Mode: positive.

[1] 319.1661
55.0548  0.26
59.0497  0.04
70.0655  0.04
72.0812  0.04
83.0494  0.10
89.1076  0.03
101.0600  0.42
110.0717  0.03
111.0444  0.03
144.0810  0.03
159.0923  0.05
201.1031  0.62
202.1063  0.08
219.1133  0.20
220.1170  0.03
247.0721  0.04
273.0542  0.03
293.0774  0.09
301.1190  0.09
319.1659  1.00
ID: Best ion formula, uncertain: C17H23N2O4+. The call may need more than this one scan. (p = 0.70). Observed at 1.2 min.
Fragment ions: 55.0548 = C4H7+ | 59.0497 = C3H7O+ | 70.0655 = C4H8N+ | 72.0812 = C4H10N+ | 83.0494 = C5H7O+ | 89.1076 = C4H13N2+ | 101.0600 = C5H9O2+ | 111.0444 = C6H7O2+ | 144.0810 = C10H10N+ (C7H13NO4 lost) | 159.0923 = C10H11N2+ (C7H12O4 lost) | 201.1031 = C12H13N2O+ (C5H10O3 lost) | 219.1133 = C12H15N2O2+ (C5H8O2 lost) | 247.0721 = C12H11N2O4+ (C5H12 lost) | 319.1659 = precursor

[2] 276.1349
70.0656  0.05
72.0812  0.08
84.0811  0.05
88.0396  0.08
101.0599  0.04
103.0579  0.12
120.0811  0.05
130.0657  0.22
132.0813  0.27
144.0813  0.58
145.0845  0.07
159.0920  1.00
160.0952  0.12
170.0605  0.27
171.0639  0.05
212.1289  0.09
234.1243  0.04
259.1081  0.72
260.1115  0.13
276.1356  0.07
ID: Likely tryptophylalanine, CC(NC(=O)C(N)Cc1c[nH]c2ccccc12)C(=O)O or a close isomer (C14H17N3O3, [M+H]+). (p = 0.74). Observed at 1.2 min.
Fragment ions: 70.0656 = C4H8N+ | 72.0812 = C4H10N+ | 84.0811 = C5H10N+ (C9H8N2O3 lost) | 88.0396 = C3H6NO2+ (C11H12N2O lost) | 101.0599 = C5H9O2+ (C9H9N3O lost) | 120.0811 = C8H10N+ (C6H8N2O3 lost) | 130.0657 = C9H8N+ (C5H10N2O3 lost) | 132.0813 = C9H10N+ (C5H8N2O3 lost) | 144.0813 = C10H10N+ (C4H8N2O3 lost) | 159.0920 = C10H11N2+ (C4H7NO3 lost) | 170.0605 = C11H8NO+ (C3H10N2O2 lost) | 234.1243 = C12H16N3O2+ (C2H2O lost) | 259.1081 = C14H15N2O3+ (NH3 lost) | 276.1356 = precursor
Structure candidates for C14H17N3O3 [M+H]+, most likely first: tryptophylalanine, CC(NC(=O)C(N)Cc1c[nH]c2ccccc12)C(=O)O, p=74% | something else, p=26%

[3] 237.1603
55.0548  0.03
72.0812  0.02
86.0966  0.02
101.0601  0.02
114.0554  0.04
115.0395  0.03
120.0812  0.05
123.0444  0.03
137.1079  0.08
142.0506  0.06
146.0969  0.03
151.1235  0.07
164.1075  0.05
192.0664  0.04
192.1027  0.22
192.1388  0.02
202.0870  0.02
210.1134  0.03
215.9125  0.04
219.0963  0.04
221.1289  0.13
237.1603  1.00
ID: Best ion formula, uncertain: C13H21N2O2+. (p = 0.74). Observed at 1.2 min.
Fragment ions: 55.0548 = C4H7+ (C9H14N2O2 lost) | 72.0812 = C4H10N+ (C9H11NO2 lost) | 86.0966 = C5H12N+ (C8H9NO2 lost) | 101.0601 = C5H9O2+ (C8H12N2 lost) | 114.0554 = C5H8NO2+ (C8H13N lost) | 120.0812 = C8H10N+ (C5H11NO2 lost) | 123.0444 = C7H7O2+ (C6H14N2 lost) | 137.1079 = C8H13N2+ (C5H8O2 lost) | 146.0969 = C10H12N+ (C3H9NO2 lost) | 151.1235 = C9H15N2+ (C4H6O2 lost) | 164.1075 = C10H14NO+ (C3H7NO lost) | 192.1027 = C11H14NO2+ (C2H7N lost) | 192.1388 = C12H18NO+ (CH3NO lost) | 221.1289 = C12H17N2O2+ (CH4 lost) | 237.1603 = precursor

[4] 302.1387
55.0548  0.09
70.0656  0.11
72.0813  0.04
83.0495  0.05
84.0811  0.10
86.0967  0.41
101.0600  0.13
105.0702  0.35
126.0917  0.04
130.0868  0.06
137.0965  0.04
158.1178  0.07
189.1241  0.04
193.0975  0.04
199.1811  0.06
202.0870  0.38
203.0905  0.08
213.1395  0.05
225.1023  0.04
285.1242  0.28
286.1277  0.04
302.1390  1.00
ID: By mass alone: 137.0965 C9H13O+, 130.0868 C6H12NO2+, 126.0917 C7H12NO+, 105.0702 C8H9+, 101.0600 C5H9O2+, 86.0967 C5H12N+, 84.0811 C5H10N+, 83.0495 C5H7O+, 72.0813 C4H10N+, 70.0656 C4H8N+, 55.0548 C4H7+. Possible markers: 86.0967 (leucine or isoleucine immonium), 84.0811 (lysine or pipecolate immonium), 70.0656 (proline immonium). Formula candidates: C17H20NO4+ (67% of fragment height). Observed at 1.2 min.

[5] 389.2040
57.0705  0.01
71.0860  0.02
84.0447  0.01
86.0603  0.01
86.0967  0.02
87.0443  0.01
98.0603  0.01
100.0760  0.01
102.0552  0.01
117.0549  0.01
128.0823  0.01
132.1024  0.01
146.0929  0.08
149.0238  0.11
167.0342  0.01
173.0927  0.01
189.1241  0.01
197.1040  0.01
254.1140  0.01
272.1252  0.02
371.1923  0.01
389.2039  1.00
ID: C16H29N4O7+; most likely C16H28N4O7 as [M+H]+. No structure assigned. A better scan would help confirm this. (p = 0.90). Observed at 1.2 min.
Fragment ions: 57.0705 = C4H9+ | 71.0860 = C5H11+ | 84.0447 = C4H6NO+ | 86.0603 = C4H8NO+ | 86.0967 = C5H12N+ | 87.0443 = C4H7O2+ | 98.0603 = C5H8NO+ | 100.0760 = C5H10NO+ | 102.0552 = C4H8NO2+ | 117.0549 = C5H9O3+ | 128.0823 = C5H10N3O+ | 132.1024 = C6H14NO2+ | 146.0929 = C5H12N3O2+ | 149.0238 = C8H5O3+ | 167.0342 = C8H7O4+ | 173.0927 = C7H13N2O3+ | 189.1241 = C8H17N2O3+ | 197.1040 = C8H13N4O2+ (C8H16O5 lost) | 254.1140 = C11H16N3O4+ (C5H13NO3 lost) | 272.1252 = C11H18N3O5+ (C5H11NO2 lost) | 389.2039 = precursor

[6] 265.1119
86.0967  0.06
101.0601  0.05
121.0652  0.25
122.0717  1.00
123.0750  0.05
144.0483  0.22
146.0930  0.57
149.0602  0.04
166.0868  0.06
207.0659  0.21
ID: Best ion formula, uncertain: C12H17N4OS+. (p = 0.90). Observed at 1.2 min.
Fragment ions: 86.0967 = C5H12N+ (C7H5N3OS lost) | 121.0652 = C8H9O+ (C4H8N4S lost) | 122.0717 = C6H8N3+ (C6H9NOS lost) | 144.0483 = C6H10NOS+ (C6H7N3 lost)

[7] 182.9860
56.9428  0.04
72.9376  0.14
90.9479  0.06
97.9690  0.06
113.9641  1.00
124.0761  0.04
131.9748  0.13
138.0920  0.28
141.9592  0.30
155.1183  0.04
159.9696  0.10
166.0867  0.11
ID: Likely inorganic or metal-containing ion. (p = 0.80). Observed at 1.3 min.

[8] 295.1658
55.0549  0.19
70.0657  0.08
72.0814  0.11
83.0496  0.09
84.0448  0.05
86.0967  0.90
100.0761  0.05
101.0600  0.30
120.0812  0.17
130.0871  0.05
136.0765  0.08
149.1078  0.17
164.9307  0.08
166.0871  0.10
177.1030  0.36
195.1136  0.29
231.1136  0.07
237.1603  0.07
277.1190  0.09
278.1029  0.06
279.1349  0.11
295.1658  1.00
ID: Tentatively Ile-Tyr, CCC(C)C(N)C(=O)NC(Cc1ccc(O)cc1)C(=O)O or a related isomer (C15H22N2O4, [M+H]+). A better scan would help confirm this. (p = 0.69). Observed at 1.3 min.
Fragment ions: 55.0549 = C4H7+ | 70.0657 = C4H8N+ | 72.0814 = C4H10N+ | 83.0496 = C5H7O+ | 84.0448 = C4H6NO+ | 86.0967 = C5H12N+ | 100.0761 = C5H10NO+ (C10H13NO3 lost) | 101.0600 = C5H9O2+ (C10H14N2O2 lost) | 120.0812 = C8H10N+ (C7H13NO4 lost) | 130.0871 = C6H12NO2+ (C9H11NO2 lost) | 136.0765 = C8H10NO+ (C7H13NO3 lost) | 149.1078 = C9H13N2+ (C6H10O4 lost) | 166.0871 = C9H12NO2+ (C6H11NO2 lost) | 177.1030 = C10H13N2O+ (C5H10O3 lost) | 195.1136 = C10H15N2O2+ (C5H8O2 lost) | 231.1136 = C13H15N2O2+ (C2H8O2 lost) | 237.1603 = C13H21N2O2+ (C2H2O2 lost) | 279.1349 = C14H19N2O4+ (CH4 lost) | 295.1658 = precursor
Structure candidates for C15H22N2O4 [M+H]+, most likely first: H-Leu-Tyr-OH, CC(C)CC(N)C(=O)NC(Cc1ccc(O)cc1)C(=O)O, p=15% | Ile-Tyr, CCC(C)C(N)C(=O)NC(Cc1ccc(O)cc1)C(=O)O, p=9% | something else, p=76%

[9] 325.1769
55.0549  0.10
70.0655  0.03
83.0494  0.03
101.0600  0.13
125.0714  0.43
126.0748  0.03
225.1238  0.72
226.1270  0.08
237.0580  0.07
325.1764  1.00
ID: By mass alone: 125.0714 C6H9N2O+, 101.0600 C5H9O2+, 55.0549 C4H7+. Formula candidates: C16H25N2O5+ (85% of fragment height). Observed at 1.3 min.

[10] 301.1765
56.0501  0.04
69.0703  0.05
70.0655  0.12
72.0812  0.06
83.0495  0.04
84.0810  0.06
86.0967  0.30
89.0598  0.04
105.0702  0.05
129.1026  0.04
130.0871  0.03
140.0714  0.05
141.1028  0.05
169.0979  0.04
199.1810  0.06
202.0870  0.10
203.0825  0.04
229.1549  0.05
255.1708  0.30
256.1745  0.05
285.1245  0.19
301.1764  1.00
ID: C14H25N2O5+; most likely C14H24N2O5 as [M+H]+. No structure assigned. (p = 0.70). Observed at 1.3 min.
Fragment ions: 56.0501 = C3H6N+ | 69.0703 = C5H9+ | 70.0655 = C4H8N+ | 72.0812 = C4H10N+ | 83.0495 = C5H7O+ | 84.0810 = C5H10N+ | 86.0967 = C5H12N+ | 89.0598 = C4H9O2+ | 105.0702 = C8H9+ (C6H16N2O5 lost) | 129.1026 = C6H13N2O+ (C8H12O4 lost) | 130.0871 = C6H12NO2+ (C8H13NO3 lost) | 140.0714 = C7H10NO2+ (C7H15NO3 lost) | 141.1028 = C7H13N2O+ (C7H12O4 lost) | 169.0979 = C8H13N2O2+ (C6H12O3 lost) | 199.1810 = C11H23N2O+ (C3H2O4 lost) | 202.0870 = C12H12NO2+ (C2H13NO3 lost) | 203.0825 = C11H11N2O2+ (C3H14O3 lost) | 229.1549 = C11H21N2O3+ (C3H4O2 lost) | 255.1708 = C13H23N2O3+ (CH2O2 lost) | 301.1764 = precursor

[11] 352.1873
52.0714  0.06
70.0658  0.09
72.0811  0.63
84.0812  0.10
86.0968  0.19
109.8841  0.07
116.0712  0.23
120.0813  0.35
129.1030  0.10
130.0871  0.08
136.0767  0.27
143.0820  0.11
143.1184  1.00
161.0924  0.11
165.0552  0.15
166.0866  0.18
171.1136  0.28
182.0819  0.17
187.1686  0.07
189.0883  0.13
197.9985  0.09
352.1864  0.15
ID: Tentatively Ala-Val-Tyr, CC(N)C(=O)NC(C(=O)NC(Cc1ccc(O)cc1)C(=O)O)C(C)C or a related isomer (C17H25N3O5, [M+H]+). Likely class: Polypeptides. (p = 0.51). Observed at 1.3 min.
Fragment ions: 70.0658 = C4H8N+ | 72.0811 = C4H10N+ | 84.0812 = C5H10N+ | 86.0968 = C5H12N+ | 116.0712 = C5H10NO2+ | 120.0813 = C8H10N+ | 129.1030 = C6H13N2O+ | 130.0871 = C6H12NO2+ | 136.0767 = C8H10NO+ | 143.0820 = C6H11N2O2+ | 143.1184 = C7H15N2O+ | 161.0924 = C6H13N2O3+ (C11H13NO2 lost) | 165.0552 = C9H9O3+ (C8H17N3O2 lost) | 166.0866 = C9H12NO2+ (C8H14N2O3 lost) | 171.1136 = C8H15N2O2+ (C9H11NO3 lost) | 182.0819 = C9H12NO3+ (C8H14N2O2 lost) | 189.0883 = C7H13N2O4+ (C10H13NO lost) | 352.1864 = precursor
Structure candidates for C17H25N3O5 [M+H]+, most likely first: Ala-Val-Tyr, CC(N)C(=O)NC(C(=O)NC(Cc1ccc(O)cc1)C(=O)O)C(C)C, p=51% | Val-Ala-Tyr, CC(NC(=O)C(N)C(C)C)C(=O)NC(Cc1ccc(O)cc1)C(=O)O, p=10% | Gly-Leu-Tyr, CC(C)CC(NC(=O)CN)C(=O)NC(Cc1ccc(O)cc1)C(=O)O, p=8% | something else, p=31%

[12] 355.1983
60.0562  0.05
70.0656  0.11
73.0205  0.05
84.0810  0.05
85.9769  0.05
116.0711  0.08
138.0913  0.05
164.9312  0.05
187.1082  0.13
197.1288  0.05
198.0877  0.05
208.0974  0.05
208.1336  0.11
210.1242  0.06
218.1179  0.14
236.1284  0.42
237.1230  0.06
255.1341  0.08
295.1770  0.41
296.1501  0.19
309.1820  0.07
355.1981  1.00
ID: Best ion formula, uncertain: C16H27N4O5+. Another ion of the same compound would help confirm this. (p = 0.81). Observed at 1.3 min.
Fragment ions: 70.0656 = C4H8N+ | 84.0810 = C5H10N+ | 116.0711 = C5H10NO2+ | 138.0913 = C8H12NO+ | 187.1082 = C8H15N2O3+ (C8H12N2O2 lost) | 197.1288 = C10H17N2O2+ (C6H10N2O3 lost) | 198.0877 = C8H12N3O3+ (C8H15NO2 lost) | 208.0974 = C11H14NO3+ (C5H13N3O2 lost) | 208.1336 = C12H18NO2+ (C4H9N3O3 lost) | 210.1242 = C10H16N3O2+ (C6H11NO3 lost) | 218.1179 = C13H16NO2+ (C3H11N3O3 lost) | 236.1284 = C13H18NO3+ (C3H9N3O2 lost) | 255.1341 = C12H19N2O4+ (C4H8N2O lost) | 295.1770 = C14H23N4O3+ (C2H4O2 lost) | 296.1501 = C15H22NO5+ (CH5N3 lost) | 355.1981 = precursor

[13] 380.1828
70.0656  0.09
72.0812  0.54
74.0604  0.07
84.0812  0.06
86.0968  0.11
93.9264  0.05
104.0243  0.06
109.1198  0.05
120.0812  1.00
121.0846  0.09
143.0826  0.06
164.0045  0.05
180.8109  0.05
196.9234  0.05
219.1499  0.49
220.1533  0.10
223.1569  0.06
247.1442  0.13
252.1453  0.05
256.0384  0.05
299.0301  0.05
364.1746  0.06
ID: Tentatively Val-Phe-Asp, CC(C)C(N)C(=O)NC(Cc1ccccc1)C(=O)NC(CC(=O)O)C(=O)O or a related isomer (C18H25N3O6, [M+H]+). Likely class: Polypeptides. (p = 0.60). Observed at 1.4 min.
Fragment ions: 70.0656 = C4H8N+ | 72.0812 = C4H10N+ | 74.0604 = C3H8NO+ | 84.0812 = C5H10N+ | 86.0968 = C5H12N+ | 120.0812 = C8H10N+ | 143.0826 = C6H11N2O2+ | 219.1499 = C13H19N2O+ (C5H7NO5 lost) | 247.1442 = C14H19N2O2+ (C4H7NO4 lost) | 252.1453 = C10H22NO6+ (C8H4N2 lost)
Structure candidates for C18H25N3O6 [M+H]+, most likely first: Val-Phe-Asp, CC(C)C(N)C(=O)NC(Cc1ccccc1)C(=O)NC(CC(=O)O)C(=O)O, p=60% | something else, p=40%

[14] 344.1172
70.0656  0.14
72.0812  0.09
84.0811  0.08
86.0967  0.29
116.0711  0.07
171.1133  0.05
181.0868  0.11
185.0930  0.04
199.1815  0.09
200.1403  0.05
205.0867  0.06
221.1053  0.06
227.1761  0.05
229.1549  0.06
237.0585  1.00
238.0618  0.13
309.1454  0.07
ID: By mass alone: 116.0711 C5H10NO2+, 86.0967 C5H12N+, 84.0811 C5H10N+, 72.0812 C4H10N+, 70.0656 C4H8N+. Possible markers: 86.0967 (leucine or isoleucine immonium). Observed at 1.4 min.

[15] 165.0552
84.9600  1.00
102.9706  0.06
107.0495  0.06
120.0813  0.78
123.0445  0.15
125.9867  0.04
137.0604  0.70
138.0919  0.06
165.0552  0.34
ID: Mass differences fit CO to 137.0604, C2H2O to 123.0445. By mass alone: 137.0604 C8H9O2+, 123.0445 C7H7O2+, 107.0495 C7H7O+. Observed at 1.4 min.

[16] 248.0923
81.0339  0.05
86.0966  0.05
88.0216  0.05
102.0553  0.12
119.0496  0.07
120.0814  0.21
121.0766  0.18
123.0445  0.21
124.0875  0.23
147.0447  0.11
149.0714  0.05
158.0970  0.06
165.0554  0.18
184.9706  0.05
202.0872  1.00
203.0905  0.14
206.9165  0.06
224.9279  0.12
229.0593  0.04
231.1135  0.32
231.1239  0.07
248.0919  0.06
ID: C13H14NO4+; most likely C13H13NO4 as [M+H]+. No structure assigned. (p = 0.73). Observed at 1.4 min.
Fragment ions: 81.0339 = C5H5O+ (C8H9NO3 lost) | 102.0553 = C4H8NO2+ (C9H6O2 lost) | 119.0496 = C8H7O+ (C5H7NO3 lost) | 120.0814 = C8H10N+ (C5H4O4 lost) | 123.0445 = C7H7O2+ (C6H7NO2 lost) | 147.0447 = C9H7O2+ (C4H7NO2 lost) | 158.0970 = C11H12N+ (C2H2O4 lost) | 165.0554 = C9H9O3+ (C4H5NO lost) | 202.0872 = C12H12NO2+ (CH2O2 lost) | 248.0919 = precursor
Structure candidates for C13H13NO4 [M+H]+, most likely first: 2-(but-2-ynoylamino)-3-(4-hydroxyphenyl)propanoic acid, CC#CC(=O)NC(Cc1ccc(O)cc1)C(=O)O, p=33% | something else, p=67%

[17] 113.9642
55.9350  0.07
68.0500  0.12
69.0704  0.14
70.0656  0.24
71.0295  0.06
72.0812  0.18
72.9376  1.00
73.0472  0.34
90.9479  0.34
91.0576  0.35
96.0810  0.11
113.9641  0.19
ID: Probably not a sample metabolite as such: iron adduct ion, FeC2H4NO+. (p = 0.97). Observed at 1.4 min.

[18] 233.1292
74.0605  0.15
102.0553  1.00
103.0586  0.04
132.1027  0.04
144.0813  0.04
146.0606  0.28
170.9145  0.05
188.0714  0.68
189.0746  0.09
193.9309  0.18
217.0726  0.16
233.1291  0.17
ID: Likely 2-(dimethylamino)-3-(1H-indol-3-yl)propanoic acid, CN(C)C(Cc1c[nH]c2ccccc12)C(=O)O (C13H16N2O2, [M+H]+). (p = 0.71). Observed at 1.5 min.
Fragment ions: 74.0605 = C3H8NO+ (C10H9NO lost) | 102.0553 = C4H8NO2+ from *C(C(=O)O)N(C)C | 144.0813 = C10H10N+ (C3H7NO2 lost) | 146.0606 = C9H8NO+ (C4H9NO lost) | 188.0714 = C11H10NO2+ (C2H7N lost) | 233.1291 = precursor
Structure candidates for C13H16N2O2 [M+H]+, most likely first: 2-(dimethylamino)-3-(1H-indol-3-yl)propanoic acid, CN(C)C(Cc1c[nH]c2ccccc12)C(=O)O, p=71% | something else, p=29%

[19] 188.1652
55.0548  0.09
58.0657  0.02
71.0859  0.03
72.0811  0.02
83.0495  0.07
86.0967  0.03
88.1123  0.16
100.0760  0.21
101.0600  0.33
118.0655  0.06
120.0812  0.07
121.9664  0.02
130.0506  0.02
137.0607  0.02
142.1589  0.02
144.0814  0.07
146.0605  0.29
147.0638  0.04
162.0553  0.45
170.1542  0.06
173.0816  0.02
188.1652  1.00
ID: C10H22NO2+; most likely C10H21NO2 as [M+H]+. No structure assigned. Observed at 1.5 min.

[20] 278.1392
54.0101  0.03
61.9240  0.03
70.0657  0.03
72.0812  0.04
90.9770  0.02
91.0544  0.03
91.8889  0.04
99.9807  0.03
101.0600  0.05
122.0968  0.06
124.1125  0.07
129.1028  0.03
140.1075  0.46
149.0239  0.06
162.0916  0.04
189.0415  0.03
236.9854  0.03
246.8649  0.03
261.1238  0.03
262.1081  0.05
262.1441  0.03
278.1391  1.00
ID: C15H20NO4+; most likely C15H19NO4 as [M+H]+. No structure assigned. (p = 0.87). Observed at 1.5 min.
Fragment ions: 70.0657 = C4H8N+ | 72.0812 = C4H10N+ | 91.0544 = C7H7+ (C8H13NO4 lost) | 101.0600 = C5H9O2+ (C10H11NO2 lost) | 122.0968 = C8H12N+ (C7H8O4 lost) | 124.1125 = C8H14N+ (C7H6O4 lost) | 140.1075 = C8H14NO+ (C7H6O3 lost) | 149.0239 = C8H5O3+ (C7H15NO lost) | 162.0916 = C10H12NO+ (C5H8O3 lost) | 262.1081 = C14H16NO4+ (CH4 lost) | 278.1391 = precursor

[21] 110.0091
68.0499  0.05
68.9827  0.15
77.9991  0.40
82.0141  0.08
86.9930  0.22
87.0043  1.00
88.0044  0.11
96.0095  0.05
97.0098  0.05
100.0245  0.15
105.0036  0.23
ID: Probably not a sample metabolite as such: magnesium adduct ion, MgC3H4NO2+. (p = 0.83). Observed at 1.5 min.

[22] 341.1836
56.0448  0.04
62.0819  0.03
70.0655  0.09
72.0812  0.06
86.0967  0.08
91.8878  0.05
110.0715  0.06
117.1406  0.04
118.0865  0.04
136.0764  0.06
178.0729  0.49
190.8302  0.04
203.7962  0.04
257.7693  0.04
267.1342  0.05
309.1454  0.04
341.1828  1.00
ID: By mass alone: 136.0764 C8H10NO+, 118.0865 C5H12NO2+, 110.0715 C5H8N3+, 86.0967 C5H12N+, 72.0812 C4H10N+, 70.0655 C4H8N+. Possible markers: 86.0967 (leucine or isoleucine immonium), 70.0655 (proline immonium). Observed at 1.5 min.

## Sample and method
Source: Homo sapiens
Mass spectrometer: Q Exactive
Run details: method: Q Exactive, C18 reverse phase, positive mode; material form: aqueous; treatment: vegan diet; extract: methanol-water (1:1); material: feces
Study: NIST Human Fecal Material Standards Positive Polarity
